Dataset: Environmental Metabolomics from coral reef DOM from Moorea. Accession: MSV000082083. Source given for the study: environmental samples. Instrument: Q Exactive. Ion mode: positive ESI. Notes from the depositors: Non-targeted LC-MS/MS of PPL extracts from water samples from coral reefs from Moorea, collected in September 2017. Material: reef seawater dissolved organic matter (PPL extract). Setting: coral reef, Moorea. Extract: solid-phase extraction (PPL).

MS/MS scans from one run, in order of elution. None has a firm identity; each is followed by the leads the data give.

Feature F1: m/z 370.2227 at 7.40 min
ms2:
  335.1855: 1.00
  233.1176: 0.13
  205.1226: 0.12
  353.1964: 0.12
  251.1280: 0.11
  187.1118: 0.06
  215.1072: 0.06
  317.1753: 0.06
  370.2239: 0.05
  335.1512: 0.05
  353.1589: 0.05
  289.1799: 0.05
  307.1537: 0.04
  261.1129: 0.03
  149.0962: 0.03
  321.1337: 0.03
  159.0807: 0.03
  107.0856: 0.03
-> No confident match or formula.

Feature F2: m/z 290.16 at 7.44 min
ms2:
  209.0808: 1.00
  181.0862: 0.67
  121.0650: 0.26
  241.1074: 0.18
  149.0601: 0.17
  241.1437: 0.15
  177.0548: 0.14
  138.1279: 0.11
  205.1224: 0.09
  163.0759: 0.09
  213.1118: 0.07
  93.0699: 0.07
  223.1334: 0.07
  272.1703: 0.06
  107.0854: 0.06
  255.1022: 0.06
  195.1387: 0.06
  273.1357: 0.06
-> By mass alone: 138.1279 C9H16N+, 107.0854 C8H11+, 93.0699 C7H9+.

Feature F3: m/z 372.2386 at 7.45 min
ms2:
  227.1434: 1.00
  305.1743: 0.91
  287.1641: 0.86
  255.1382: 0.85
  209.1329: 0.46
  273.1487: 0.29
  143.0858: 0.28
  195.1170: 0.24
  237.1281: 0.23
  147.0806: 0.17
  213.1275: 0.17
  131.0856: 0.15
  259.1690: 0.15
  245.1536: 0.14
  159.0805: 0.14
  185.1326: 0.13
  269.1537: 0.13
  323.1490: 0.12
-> By mass alone: 143.0858 C11H11+, 131.0856 C10H11+.

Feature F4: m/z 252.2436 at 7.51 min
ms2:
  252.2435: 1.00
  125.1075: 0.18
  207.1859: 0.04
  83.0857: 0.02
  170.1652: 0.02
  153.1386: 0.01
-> By mass alone: 170.1652 C9H20N3+, 125.1075 C7H13N2+, 83.0857 C6H11+.

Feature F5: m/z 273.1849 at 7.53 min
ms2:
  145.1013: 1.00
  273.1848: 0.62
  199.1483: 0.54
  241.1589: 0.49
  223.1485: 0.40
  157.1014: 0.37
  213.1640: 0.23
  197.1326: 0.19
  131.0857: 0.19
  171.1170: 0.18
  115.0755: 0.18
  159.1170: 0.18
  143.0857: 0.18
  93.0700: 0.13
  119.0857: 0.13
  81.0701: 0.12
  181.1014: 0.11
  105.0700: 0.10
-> By mass alone: 171.1170 C13H15+, 159.1170 C12H15+, 157.1014 C12H13+, 145.1013 C11H13+, 143.0857 C11H11+, 131.0857 C10H11+, 119.0857 C9H11+, 115.0755 C6H11O2+, 105.0700 C8H9+, 93.0700 C7H9+, 81.0701 C6H9+.

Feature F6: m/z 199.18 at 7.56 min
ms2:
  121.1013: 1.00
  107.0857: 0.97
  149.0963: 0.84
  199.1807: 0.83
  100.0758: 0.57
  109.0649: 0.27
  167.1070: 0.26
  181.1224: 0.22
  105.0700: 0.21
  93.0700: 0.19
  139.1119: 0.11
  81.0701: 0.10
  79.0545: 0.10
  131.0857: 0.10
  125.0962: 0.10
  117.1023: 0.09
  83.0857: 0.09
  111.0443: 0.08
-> By mass alone: 139.1119 C9H15O+, 125.0962 C8H13O+, 117.1023 C5H13N2O+, 100.0758 C5H10NO+, 83.0857 C6H11+, 81.0701 C6H9+.

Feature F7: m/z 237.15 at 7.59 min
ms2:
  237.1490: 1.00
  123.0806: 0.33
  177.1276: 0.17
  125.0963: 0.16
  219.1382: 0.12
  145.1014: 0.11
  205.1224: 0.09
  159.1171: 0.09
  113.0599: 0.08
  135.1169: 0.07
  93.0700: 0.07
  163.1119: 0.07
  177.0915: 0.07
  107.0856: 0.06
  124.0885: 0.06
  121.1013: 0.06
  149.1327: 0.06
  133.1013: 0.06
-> By mass alone: 163.1119 C11H15O+, 159.1171 C12H15+, 149.1327 C11H17+, 145.1014 C11H13+, 135.1169 C10H15+, 133.1013 C10H13+, 125.0963 C8H13O+, 123.0806 C8H11O+, 121.1013 C9H13+, 113.0599 C6H9O2+, 107.0856 C8H11+, 93.0700 C7H9+.

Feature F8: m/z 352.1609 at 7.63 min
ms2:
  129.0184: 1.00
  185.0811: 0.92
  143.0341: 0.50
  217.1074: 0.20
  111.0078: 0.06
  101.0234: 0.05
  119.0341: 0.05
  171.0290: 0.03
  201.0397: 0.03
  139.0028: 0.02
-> By mass alone: 143.0341 C6H7O4+, 129.0184 C5H5O4+, 111.0078 C5H3O3+.

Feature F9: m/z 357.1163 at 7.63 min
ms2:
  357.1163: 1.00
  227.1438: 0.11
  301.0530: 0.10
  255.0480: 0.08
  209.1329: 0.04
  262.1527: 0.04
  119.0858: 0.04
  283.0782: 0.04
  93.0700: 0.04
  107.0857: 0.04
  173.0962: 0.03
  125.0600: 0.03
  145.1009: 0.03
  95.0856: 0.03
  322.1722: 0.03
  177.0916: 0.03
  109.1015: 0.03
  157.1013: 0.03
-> By mass alone: 157.1013 C12H13+, 145.1009 C11H13+, 125.0600 C7H9O2+, 119.0858 C9H11+, 109.1015 C8H13+, 107.0857 C8H11+, 95.0856 C7H11+, 93.0700 C7H9+.

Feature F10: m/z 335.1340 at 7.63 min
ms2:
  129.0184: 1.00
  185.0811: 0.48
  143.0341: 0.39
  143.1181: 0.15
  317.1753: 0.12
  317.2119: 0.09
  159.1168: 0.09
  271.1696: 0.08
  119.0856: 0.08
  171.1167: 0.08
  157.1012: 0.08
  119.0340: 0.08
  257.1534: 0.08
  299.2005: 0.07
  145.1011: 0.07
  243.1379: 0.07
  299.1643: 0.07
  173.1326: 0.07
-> By mass alone: 143.1181 C7H15N2O+, 143.0341 C6H7O4+, 129.0184 C5H5O4+, 119.0856 C9H11+, 119.0340 C4H7O4+.

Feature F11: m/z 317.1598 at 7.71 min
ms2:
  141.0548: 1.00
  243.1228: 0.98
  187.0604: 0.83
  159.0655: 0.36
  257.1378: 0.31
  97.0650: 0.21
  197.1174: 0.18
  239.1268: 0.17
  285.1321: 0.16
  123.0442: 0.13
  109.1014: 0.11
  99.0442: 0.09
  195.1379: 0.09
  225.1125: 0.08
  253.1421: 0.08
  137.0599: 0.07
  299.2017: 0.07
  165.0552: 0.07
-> By mass alone: 159.0655 C7H11O4+, 141.0548 C7H9O3+, 137.0599 C8H9O2+, 123.0442 C7H7O2+, 109.1014 C8H13+, 99.0442 C5H7O2+, 97.0650 C6H9O+.

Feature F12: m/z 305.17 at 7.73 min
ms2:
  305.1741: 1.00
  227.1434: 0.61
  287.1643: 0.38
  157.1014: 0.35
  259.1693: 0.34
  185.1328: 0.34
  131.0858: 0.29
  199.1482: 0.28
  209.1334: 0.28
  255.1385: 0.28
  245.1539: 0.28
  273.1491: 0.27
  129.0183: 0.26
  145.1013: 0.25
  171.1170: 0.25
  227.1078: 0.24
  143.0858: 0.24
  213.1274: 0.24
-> By mass alone: 171.1170 C13H15+, 157.1014 C12H13+, 145.1013 C11H13+, 143.0858 C11H11+, 131.0858 C10H11+, 129.0183 C5H5O4+.

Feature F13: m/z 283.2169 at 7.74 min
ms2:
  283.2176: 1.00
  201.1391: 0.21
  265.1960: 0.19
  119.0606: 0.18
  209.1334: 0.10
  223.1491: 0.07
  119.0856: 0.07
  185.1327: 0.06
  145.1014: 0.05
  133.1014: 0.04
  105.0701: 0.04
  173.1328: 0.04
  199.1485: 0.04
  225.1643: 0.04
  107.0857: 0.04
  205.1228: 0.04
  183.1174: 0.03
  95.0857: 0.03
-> By mass alone: 173.1328 C13H17+, 145.1014 C11H13+, 133.1014 C10H13+, 119.0856 C9H11+, 119.0606 C7H7N2+, 107.0857 C8H11+, 105.0701 C8H9+, 95.0857 C7H11+.

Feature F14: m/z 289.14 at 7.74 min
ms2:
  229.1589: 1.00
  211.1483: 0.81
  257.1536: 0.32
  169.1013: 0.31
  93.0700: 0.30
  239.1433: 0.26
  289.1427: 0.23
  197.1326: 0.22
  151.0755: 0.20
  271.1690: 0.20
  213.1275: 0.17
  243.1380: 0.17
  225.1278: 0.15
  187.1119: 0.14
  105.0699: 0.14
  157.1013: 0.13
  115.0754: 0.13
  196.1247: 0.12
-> By mass alone: 115.0754 C6H11O2+, 105.0699 C8H9+, 93.0700 C7H9+.

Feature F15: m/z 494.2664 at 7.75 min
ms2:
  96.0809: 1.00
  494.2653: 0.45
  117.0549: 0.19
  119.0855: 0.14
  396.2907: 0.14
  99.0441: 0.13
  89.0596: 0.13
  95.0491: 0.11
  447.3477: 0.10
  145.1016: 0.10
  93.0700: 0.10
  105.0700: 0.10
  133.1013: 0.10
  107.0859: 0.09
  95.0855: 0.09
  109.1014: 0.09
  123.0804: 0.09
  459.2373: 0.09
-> By mass alone: 145.1016 C11H13+, 133.1013 C10H13+, 123.0804 C8H11O+, 119.0855 C9H11+, 117.0549 C5H9O3+, 109.1014 C8H13+, 107.0859 C8H11+, 105.0700 C8H9+, 99.0441 C5H7O2+, 96.0809 C6H10N+, 95.0855 C7H11+, 95.0491 C6H7O+, 93.0700 C7H9+, 89.0596 C4H9O2+.

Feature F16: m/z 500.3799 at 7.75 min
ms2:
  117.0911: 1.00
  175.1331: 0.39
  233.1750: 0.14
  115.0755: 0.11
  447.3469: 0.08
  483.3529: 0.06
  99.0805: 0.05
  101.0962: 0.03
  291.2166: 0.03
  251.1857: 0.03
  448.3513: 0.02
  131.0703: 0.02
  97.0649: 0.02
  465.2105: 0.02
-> By mass alone: 117.0911 C6H13O2+, 115.0755 C6H11O2+.

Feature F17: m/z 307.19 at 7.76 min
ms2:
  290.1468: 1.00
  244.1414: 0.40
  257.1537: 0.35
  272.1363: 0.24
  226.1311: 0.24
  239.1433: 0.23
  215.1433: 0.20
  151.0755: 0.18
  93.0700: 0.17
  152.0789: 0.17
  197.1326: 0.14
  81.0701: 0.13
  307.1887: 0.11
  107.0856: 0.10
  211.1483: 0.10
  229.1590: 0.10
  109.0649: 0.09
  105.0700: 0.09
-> By mass alone: 151.0755 C9H11O2+, 109.0649 C7H9O+, 107.0856 C8H11+, 105.0700 C8H9+, 93.0700 C7H9+, 81.0701 C6H9+.

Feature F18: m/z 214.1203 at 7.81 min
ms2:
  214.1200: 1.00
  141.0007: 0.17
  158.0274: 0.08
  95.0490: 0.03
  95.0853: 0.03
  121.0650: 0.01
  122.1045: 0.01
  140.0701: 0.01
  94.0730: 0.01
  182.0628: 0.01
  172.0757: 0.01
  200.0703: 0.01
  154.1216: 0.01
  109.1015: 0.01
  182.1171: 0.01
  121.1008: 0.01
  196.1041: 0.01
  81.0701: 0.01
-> By mass alone: 121.0650 C8H9O+, 95.0853 C7H11+, 95.0490 C6H7O+.

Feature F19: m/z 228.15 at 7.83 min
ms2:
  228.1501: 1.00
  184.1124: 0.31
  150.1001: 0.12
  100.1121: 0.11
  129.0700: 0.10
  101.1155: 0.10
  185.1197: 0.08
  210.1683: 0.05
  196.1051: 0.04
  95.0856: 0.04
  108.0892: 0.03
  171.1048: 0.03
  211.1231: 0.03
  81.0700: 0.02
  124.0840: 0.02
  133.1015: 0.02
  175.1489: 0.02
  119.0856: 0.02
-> By mass alone: 133.1015 C10H13+, 129.0700 C10H9+, 119.0856 C9H11+, 100.1121 C6H14N+, 95.0856 C7H11+, 81.0700 C6H9+.

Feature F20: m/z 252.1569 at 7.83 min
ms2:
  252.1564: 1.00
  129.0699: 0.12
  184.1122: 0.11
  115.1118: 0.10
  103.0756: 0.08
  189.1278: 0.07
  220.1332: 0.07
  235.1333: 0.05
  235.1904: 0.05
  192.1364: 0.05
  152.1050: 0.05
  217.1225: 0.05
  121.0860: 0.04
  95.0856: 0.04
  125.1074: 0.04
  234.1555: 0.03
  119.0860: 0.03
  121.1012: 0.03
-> By mass alone: 121.0860 C5H13O3+, 115.1118 C7H15O+, 103.0756 C5H11O2+, 95.0856 C7H11+.

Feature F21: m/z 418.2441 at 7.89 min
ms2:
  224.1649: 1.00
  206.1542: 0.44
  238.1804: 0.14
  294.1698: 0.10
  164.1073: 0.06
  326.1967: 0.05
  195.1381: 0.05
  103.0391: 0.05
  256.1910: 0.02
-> By mass alone: 164.1073 C10H14NO+.

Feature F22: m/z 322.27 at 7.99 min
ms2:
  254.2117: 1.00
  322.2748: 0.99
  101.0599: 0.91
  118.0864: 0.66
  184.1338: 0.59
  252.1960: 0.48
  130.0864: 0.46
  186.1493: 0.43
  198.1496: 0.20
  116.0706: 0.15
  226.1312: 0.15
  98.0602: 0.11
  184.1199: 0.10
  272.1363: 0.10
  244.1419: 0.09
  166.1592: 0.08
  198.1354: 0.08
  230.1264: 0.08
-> By mass alone: 130.0864 C6H12NO2+, 118.0864 C5H12NO2+, 116.0706 C5H10NO2+, 101.0599 C5H9O2+, 98.0602 C5H8NO+.

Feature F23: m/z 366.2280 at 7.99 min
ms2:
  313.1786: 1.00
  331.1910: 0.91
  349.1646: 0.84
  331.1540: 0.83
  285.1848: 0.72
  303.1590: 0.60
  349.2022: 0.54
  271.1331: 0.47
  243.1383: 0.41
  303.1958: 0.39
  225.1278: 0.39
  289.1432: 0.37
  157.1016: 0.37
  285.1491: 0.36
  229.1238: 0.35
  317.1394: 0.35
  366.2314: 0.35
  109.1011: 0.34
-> By mass alone: 157.1016 C12H13+, 109.1011 C8H13+.

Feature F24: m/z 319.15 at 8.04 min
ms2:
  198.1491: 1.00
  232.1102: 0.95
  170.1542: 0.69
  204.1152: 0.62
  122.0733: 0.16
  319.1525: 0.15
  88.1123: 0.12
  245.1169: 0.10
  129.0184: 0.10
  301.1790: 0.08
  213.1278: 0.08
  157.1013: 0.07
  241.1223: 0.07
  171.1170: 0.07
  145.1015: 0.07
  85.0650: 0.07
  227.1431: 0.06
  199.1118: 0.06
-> By mass alone: 157.1013 C12H13+, 145.1015 C11H13+, 129.0184 C5H5O4+, 88.1123 C5H14N+, 85.0650 C5H9O+.

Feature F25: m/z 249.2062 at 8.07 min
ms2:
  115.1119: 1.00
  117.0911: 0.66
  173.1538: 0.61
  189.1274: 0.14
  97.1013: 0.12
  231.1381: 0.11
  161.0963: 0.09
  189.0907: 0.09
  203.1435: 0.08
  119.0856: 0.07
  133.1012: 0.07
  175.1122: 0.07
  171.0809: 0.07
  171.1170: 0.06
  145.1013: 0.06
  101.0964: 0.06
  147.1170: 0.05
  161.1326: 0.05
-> By mass alone: 173.1538 C10H21O2+, 117.0911 C6H13O2+, 115.1119 C7H15O+, 101.0964 C6H13O+.
